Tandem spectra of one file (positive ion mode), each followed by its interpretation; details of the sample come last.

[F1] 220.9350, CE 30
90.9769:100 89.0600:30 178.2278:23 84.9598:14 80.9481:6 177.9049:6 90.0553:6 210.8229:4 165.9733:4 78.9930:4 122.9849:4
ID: Reads as inorganic or metal-containing ion. A better scan would help confirm this. Estimated probability 0.78.

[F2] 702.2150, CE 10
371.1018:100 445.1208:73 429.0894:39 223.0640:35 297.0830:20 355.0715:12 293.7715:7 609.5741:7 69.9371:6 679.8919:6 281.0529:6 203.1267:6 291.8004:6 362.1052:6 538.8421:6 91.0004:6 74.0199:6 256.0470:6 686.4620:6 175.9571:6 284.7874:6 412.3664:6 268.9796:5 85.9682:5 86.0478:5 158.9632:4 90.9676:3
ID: Reads as siloxane background ion. A better scan would help confirm this. Estimated probability 0.93.

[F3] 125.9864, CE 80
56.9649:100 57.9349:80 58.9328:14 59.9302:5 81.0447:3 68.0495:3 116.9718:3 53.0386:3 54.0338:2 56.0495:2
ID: Reads as inorganic or metal-containing ion. Estimated probability 0.80.

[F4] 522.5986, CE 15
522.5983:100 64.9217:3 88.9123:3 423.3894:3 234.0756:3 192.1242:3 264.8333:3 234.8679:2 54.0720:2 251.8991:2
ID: Tentative composition C36H76N+. A better scan would help confirm this.

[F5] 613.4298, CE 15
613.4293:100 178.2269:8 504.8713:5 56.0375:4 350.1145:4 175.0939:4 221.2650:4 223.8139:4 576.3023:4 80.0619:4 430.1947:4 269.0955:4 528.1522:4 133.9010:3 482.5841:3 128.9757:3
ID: Ion formula C32H62NaO9+; adduct and structure open. This ion alone may not settle the call.

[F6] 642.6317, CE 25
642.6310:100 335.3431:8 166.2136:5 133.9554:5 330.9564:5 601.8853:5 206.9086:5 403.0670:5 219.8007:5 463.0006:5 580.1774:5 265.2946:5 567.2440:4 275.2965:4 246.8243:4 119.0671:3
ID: Tentative composition C42H80N3O+. A better scan would help confirm this.

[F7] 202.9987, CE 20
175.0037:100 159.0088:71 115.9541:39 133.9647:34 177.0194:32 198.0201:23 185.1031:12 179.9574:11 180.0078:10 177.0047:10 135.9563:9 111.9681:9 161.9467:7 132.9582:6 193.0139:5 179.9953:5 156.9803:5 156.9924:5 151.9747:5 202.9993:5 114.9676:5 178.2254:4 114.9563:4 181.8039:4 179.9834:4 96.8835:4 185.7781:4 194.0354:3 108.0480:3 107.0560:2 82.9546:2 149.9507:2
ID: Reads as metal adduct ion. Estimated probability 0.58.

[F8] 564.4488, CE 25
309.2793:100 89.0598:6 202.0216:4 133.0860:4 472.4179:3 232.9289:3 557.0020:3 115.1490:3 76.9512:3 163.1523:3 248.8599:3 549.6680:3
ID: Tentatively CCCCCCCCC=CCCCCCCCC(=O)OCCOCCOCCOCCOCCOCCO or a related isomer (C30H58O8, [M+NH4]+). A better scan would help confirm this. Estimated probability 0.69.
Possible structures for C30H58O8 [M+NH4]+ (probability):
CCCCCCCCC=CCCCCCCCC(=O)OCCOCCOCCOCCOCCOCCO, p=0.69
something else, p=0.31
Assigned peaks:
309.2793 C20H37O2+

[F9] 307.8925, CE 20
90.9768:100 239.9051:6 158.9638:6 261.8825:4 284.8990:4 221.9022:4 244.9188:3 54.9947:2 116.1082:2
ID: Reads as inorganic or metal-containing ion. Estimated probability 0.80.

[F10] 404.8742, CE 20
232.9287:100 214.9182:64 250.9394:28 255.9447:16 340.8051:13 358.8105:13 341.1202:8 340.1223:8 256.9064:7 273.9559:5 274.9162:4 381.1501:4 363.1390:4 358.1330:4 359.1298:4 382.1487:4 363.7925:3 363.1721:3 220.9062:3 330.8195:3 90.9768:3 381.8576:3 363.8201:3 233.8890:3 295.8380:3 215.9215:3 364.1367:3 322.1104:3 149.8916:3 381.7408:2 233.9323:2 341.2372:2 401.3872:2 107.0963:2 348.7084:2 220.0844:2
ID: Reads as inorganic or metal-containing ion. Estimated probability 0.80.

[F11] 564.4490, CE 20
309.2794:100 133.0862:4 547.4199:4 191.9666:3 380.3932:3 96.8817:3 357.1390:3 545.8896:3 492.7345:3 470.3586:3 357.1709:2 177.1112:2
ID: [M+NH4]+ of C30H58O8; probably CCCCCCCCC=CCCCCCCCC(=O)OCCOCCOCCOCCOCCOCCO or a near isomer. Class: Fatty Acyls. Estimated probability 0.70.
Possible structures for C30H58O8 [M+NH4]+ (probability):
CCCCCCCCC=CCCCCCCCC(=O)OCCOCCOCCOCCOCCOCCO, p=0.70
something else, p=0.30
Assigned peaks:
309.2794 C20H37O2+

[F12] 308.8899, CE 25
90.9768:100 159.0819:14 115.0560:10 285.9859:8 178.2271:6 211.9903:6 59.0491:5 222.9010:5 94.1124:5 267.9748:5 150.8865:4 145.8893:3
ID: Reads as inorganic or metal-containing ion. A better scan would help confirm this. Estimated probability 0.78.

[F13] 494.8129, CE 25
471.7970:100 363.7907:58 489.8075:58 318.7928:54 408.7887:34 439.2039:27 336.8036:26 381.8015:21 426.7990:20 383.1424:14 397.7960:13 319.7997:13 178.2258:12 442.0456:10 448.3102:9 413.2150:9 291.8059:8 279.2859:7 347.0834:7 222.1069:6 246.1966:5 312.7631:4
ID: Reads as inorganic or metal-containing ion. Estimated probability 0.80.

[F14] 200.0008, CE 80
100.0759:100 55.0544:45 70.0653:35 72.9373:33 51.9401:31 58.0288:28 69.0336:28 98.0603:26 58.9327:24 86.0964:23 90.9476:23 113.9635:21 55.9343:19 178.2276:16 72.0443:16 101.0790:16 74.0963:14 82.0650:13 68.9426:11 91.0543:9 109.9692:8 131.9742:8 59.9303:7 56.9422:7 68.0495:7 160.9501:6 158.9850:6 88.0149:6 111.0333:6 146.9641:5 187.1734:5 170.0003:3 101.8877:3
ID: Likely iron adduct ion: FeC6H10NO3+. Estimated probability 0.91.

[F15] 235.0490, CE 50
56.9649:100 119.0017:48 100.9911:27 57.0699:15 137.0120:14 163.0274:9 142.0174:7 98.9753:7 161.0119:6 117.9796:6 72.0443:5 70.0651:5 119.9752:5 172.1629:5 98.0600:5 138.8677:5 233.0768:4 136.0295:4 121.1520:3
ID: Likely calcium adduct ion: CaC7H15O6+. Estimated probability 0.62.

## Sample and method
Organism listed for the study: Homo sapiens
Study: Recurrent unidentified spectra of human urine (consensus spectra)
